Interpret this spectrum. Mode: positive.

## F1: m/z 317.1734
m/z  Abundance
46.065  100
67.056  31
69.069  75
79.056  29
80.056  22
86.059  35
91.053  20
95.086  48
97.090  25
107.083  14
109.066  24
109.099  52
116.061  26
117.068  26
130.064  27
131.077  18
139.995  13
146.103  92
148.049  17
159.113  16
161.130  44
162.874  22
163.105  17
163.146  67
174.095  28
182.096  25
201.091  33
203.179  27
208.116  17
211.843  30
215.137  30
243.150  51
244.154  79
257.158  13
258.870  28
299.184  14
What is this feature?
Low-mass fragments fit 95.086 C7H11+, 86.059 C4H8NO+, 69.069 C5H9+, 46.065 C2H8N+. Formula: undetermined. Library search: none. RT = 604 s

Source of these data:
Organism: Homo sapiens
MS platform: 6545 Q-TOF LC/MS
This injection: method: reversed-phase LC; dose: 5 uL injection
Project: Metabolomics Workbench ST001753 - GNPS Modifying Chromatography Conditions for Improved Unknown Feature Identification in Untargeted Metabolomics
Keywords: GNPS
